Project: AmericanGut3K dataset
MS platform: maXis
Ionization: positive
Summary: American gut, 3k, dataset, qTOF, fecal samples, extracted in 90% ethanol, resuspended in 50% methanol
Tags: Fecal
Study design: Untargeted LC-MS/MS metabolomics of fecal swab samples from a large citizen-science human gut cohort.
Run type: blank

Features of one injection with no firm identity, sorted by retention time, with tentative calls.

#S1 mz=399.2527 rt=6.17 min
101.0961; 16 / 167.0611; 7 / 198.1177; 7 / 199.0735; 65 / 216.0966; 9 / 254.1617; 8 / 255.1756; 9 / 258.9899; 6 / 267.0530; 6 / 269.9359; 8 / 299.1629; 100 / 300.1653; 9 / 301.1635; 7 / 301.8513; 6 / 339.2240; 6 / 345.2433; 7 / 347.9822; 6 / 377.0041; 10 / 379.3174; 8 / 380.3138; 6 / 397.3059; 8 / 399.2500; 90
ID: Fragment formulas: 299.1629 C12H28O6P+, 199.0735 C6H16O5P+. Tentatively Tri(butoxyethyl)phosphate, CCCCOCCOP(=O)(OCCOCCCC)OCCOCCCC or a related isomer (C18H39O7P, [M+H]+). Likely class: Organic phosphoric acids and derivatives.
Candidates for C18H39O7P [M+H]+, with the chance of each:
Tri(butoxyethyl)phosphate, CCCCOCCOP(=O)(OCCOCCCC)OCCOCCCC, p=52%
tris[1-(2-methylpropoxy)ethyl] phosphate, CC(C)COC(C)OP(=O)(OC(C)OCC(C)C)OC(C)OCC(C)C, p=7%
none of these, p=41%

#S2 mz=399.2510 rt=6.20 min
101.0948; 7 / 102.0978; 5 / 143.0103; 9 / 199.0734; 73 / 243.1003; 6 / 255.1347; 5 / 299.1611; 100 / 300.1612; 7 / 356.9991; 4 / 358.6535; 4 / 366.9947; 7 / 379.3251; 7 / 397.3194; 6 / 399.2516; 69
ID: Fragment formulas: 299.1611 C12H28O6P+, 199.0734 C6H16O5P+, 143.0103 C2H8O5P+. Likely Tri(butoxyethyl)phosphate, CCCCOCCOP(=O)(OCCOCCCC)OCCOCCCC or a close isomer (C18H39O7P, [M+H]+). Likely class: Organic phosphoric acids and derivatives.
Candidates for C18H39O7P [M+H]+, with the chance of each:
Tri(butoxyethyl)phosphate, CCCCOCCOP(=O)(OCCOCCCC)OCCOCCCC, p=61%
tris[1-(2-methylpropoxy)ethyl] phosphate, CC(C)COC(C)OP(=O)(OC(C)OCC(C)C)OC(C)OCC(C)C, p=7%
tris(1-propoxypropyl) phosphate, CCCOC(CC)OP(=O)(OC(CC)OCCC)OC(CC)OCCC, p=4%
none of these, p=28%

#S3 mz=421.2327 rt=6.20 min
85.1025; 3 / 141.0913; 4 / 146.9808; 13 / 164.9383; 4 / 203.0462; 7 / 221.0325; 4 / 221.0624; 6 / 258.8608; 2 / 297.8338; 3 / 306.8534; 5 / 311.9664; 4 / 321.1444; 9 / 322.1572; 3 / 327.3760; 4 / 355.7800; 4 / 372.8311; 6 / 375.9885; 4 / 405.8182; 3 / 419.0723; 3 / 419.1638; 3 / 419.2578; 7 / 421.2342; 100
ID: Fragments: 321.1444 C12H27NaO6P+, 146.9808 C2H5NaO4P+, 141.0913 C8H13O2+. Likely Tri(butoxyethyl)phosphate, CCCCOCCOP(=O)(OCCOCCCC)OCCOCCCC (C18H39O7P, [M+Na]+).

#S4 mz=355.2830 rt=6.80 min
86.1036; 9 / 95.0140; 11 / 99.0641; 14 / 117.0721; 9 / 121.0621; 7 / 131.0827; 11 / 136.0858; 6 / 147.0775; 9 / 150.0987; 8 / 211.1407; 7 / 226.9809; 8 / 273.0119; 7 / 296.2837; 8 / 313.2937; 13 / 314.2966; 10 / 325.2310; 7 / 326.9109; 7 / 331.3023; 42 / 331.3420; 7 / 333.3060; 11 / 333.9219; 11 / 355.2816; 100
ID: Tentative composition C21H39O4+. A better scan would help confirm this.

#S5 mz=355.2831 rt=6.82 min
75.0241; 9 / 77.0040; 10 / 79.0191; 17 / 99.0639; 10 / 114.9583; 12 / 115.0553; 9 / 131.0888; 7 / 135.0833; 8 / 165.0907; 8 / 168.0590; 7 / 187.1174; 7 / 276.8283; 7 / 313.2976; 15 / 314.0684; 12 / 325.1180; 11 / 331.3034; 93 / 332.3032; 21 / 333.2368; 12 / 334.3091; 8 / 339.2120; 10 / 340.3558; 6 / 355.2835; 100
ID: Composition C21H39O4+; not identified further. A better scan would help confirm this. Some main peaks are unassigned, so the spectrum may be mixed.

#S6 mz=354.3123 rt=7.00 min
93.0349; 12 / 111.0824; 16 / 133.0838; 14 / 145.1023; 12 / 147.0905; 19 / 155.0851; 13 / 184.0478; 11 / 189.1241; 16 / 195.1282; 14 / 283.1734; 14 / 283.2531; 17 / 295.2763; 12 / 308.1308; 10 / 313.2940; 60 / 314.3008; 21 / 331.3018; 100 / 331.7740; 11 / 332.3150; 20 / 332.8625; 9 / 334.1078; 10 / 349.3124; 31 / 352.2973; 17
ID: Tentative composition C23H41NNa+. This ion alone may not settle the call. Some main peaks are unassigned, so the spectrum may be mixed.

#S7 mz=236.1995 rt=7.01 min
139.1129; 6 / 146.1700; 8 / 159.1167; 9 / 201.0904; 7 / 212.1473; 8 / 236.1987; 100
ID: Tentative composition C15H26NO+. A better scan would help confirm this.

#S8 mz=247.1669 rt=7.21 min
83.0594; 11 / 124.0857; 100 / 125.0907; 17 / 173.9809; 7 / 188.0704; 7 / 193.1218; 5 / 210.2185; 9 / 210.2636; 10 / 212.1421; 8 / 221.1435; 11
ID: Tentative composition C12H19N6+. A better scan would help confirm this.
